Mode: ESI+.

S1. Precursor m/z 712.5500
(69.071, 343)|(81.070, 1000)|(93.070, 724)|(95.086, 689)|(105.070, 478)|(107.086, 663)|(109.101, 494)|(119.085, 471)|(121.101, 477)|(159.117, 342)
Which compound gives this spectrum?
Fragments with one fitting formula: 95.086 C7H11+, 93.070 C7H9+, 81.070 C6H9+. RT = 8.5 min

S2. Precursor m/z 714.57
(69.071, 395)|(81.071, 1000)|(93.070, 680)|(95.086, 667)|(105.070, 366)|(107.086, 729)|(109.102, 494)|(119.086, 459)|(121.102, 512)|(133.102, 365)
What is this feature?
Fragments with one fitting formula: 107.086 C8H11+, 93.070 C7H9+, 81.071 C6H9+. RT = 8.5 min

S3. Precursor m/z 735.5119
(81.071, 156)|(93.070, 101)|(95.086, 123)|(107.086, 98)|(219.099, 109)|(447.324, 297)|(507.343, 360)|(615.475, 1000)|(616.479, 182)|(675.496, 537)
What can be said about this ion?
Fragments with one fitting formula: 95.086 C7H11+, 93.070 C7H9+, 81.071 C6H9+. RT = 8.5 min

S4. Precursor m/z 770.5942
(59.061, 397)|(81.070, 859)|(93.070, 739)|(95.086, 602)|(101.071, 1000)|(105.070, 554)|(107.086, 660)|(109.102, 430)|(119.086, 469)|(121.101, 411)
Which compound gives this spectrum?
Fragments with one fitting formula: 101.071 C4H9N2O+, 93.070 C7H9+, 81.070 C6H9+. RT = 8.5 min

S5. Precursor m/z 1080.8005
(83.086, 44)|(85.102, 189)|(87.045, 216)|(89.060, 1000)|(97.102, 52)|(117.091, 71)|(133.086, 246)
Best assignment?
Fragments with one fitting formula: 89.060 C4H9O2+, 87.045 C4H7O2+, 85.102 C6H13+. RT = 8.6 min

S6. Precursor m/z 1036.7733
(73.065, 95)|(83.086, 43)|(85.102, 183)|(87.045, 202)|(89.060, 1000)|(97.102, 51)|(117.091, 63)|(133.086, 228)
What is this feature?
Fragments with one fitting formula: 89.060 C4H9O2+, 87.045 C4H7O2+, 85.102 C6H13+. RT = 8.6 min

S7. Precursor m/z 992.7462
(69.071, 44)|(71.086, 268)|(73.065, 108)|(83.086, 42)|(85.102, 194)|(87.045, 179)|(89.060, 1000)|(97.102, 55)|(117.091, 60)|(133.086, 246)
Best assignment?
Fragments with one fitting formula: 89.060 C4H9O2+, 85.102 C6H13+, 71.086 C5H11+. RT = 8.6 min

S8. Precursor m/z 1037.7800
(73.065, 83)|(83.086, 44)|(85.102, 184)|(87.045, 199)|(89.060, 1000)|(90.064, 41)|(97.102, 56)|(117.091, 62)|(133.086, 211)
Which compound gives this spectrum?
Ion formula probably C52H110NO18+. What was isolated is the M+1 isotope of that ion. (p = 0.73). RT = 8.6 min

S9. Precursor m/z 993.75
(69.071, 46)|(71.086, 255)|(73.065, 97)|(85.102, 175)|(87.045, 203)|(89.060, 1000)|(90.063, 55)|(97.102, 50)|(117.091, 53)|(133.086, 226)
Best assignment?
Ion C50H106NO17+, likely [M+NH4]+ of C50H102O17; structure open. What was isolated is the M+1 isotope of that ion. (p = 0.86). RT = 8.6 min

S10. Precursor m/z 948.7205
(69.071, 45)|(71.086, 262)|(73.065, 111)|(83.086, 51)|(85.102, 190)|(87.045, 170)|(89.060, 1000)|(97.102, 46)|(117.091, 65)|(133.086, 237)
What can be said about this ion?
Fragments with one fitting formula: 89.060 C4H9O2+, 85.102 C6H13+, 71.086 C5H11+. RT = 8.6 min

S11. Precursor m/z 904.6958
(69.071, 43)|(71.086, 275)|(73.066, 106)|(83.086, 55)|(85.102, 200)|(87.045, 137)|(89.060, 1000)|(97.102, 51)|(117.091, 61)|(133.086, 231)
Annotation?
Fragments with one fitting formula: 89.060 C4H9O2+, 85.102 C6H13+, 71.086 C5H11+. RT = 8.6 min

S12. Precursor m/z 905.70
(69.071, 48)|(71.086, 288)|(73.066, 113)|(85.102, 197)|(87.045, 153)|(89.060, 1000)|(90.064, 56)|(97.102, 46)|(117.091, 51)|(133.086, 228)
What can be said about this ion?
Ion C46H98NO15+, likely [M+NH4]+ of C46H94O15; structure open. Class: Organooxygen compounds. What was isolated is the M+1 isotope of that ion. (p = 0.82). RT = 8.6 min

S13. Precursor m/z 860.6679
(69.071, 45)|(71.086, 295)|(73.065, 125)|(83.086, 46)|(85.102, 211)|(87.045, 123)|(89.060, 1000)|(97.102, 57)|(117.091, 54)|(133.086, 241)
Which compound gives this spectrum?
Fragments with one fitting formula: 89.060 C4H9O2+, 85.102 C6H13+, 71.086 C5H11+. RT = 8.6 min

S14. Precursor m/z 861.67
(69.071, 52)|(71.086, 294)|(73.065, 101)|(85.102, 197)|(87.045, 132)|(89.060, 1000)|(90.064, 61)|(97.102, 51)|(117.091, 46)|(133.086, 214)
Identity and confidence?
Ion C44H94NO14+, likely [M+NH4]+ of C44H90O14; structure open. What was isolated is the M+1 isotope of that ion. (p = 0.80). RT = 8.6 min

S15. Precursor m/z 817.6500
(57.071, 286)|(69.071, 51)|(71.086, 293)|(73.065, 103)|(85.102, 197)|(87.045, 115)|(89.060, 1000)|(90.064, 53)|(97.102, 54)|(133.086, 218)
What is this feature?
Fragments with one fitting formula: 89.060 C4H9O2+, 71.086 C5H11+, 57.071 C4H9+. RT = 8.6 min

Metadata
Organism or sample type: Euphorbiaceae
Instrument: Q-Exactive Plus
Preparation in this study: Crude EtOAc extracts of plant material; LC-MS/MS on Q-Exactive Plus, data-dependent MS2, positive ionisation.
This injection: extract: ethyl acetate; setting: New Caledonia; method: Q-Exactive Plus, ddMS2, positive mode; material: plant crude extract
Dataset: New Caledonian Euphorbiaceae part2
MassIVE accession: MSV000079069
